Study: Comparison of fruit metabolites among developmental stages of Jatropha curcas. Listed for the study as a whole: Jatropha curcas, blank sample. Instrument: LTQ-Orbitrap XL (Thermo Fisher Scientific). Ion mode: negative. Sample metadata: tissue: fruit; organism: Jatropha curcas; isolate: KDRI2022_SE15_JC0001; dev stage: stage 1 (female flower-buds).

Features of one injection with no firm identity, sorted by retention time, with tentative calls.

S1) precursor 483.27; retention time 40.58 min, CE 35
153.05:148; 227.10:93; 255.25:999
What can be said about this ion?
Tentative composition C22H44O9P-. This scan alone may not settle the call.

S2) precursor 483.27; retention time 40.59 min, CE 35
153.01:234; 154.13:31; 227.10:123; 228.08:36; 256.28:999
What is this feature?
Tentatively the lipid LPG 16:0 (C22H45O9P, [M-H]-). This scan alone may not settle the call. Confidence 0.55.

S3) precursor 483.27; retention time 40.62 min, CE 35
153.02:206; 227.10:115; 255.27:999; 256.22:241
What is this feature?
Tentatively the lipid LPG 16:0 (C22H45O9P, [M-H]-). This scan alone may not settle the call. Confidence 0.55.

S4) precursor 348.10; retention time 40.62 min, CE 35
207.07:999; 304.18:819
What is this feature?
Tentatively Ampicillin, CC1(C)SC2C(NC(=O)C(N)c3ccccc3)C(=O)N2C1C(=O)O or a related isomer (C16H19N3O4S, [M-H]-). This scan alone may not settle the call. Confidence 0.68.
Possible structures for C16H19N3O4S [M-H]- (probability): Ampicillin, CC1(C)SC2C(NC(=O)C(N)c3ccccc3)C(=O)N2C1C(=O)O 68% | Penicillin T, CC1(C)SC2C(NC(=O)Cc3ccc(N)cc3)C(=O)N2C1C(=O)O 3% | other 29%

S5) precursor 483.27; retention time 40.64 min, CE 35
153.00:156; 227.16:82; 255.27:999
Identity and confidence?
Tentatively the lipid LPG 16:0 (C22H45O9P, [M-H]-). This scan alone may not settle the call. Confidence 0.65.

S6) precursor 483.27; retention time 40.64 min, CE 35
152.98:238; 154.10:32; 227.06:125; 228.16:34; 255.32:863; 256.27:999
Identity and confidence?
Tentative composition C22H44O9P-. This scan alone may not settle the call.

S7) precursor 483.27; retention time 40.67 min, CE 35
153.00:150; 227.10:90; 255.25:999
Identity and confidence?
Tentative composition C22H44O9P-. This scan alone may not settle the call.

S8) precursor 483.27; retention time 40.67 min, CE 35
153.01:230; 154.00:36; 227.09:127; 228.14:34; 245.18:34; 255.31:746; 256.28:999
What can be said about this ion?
Tentative composition C22H44O9P-. This scan alone may not settle the call.

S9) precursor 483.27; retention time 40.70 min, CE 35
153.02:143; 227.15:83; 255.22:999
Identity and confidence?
Tentatively the lipid LPG 16:0 (C22H45O9P, [M-H]-). This scan alone may not settle the call. Confidence 0.65.

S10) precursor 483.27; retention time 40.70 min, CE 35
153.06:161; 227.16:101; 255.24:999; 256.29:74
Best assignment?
Tentative composition C22H44O9P-.

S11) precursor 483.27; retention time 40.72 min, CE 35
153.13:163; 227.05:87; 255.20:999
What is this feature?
Tentatively the lipid LPG 16:0 (C22H45O9P, [M-H]-). This scan alone may not settle the call. Confidence 0.65.

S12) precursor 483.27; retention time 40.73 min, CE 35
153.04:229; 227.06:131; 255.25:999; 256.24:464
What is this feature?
Tentative composition C22H44O9P-. This scan alone may not settle the call.

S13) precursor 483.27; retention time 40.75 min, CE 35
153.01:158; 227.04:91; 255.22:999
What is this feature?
Tentatively the lipid LPG 16:0 (C22H45O9P, [M-H]-). This scan alone may not settle the call. Confidence 0.65.

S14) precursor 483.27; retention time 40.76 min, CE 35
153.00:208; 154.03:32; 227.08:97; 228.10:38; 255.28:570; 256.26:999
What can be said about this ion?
Tentative composition C22H44O9P-. This scan alone may not settle the call.

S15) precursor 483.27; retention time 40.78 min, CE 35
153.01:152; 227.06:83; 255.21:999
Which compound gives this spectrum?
Tentatively the lipid LPG 16:0 (C22H45O9P, [M-H]-). This scan alone may not settle the call. Confidence 0.66.
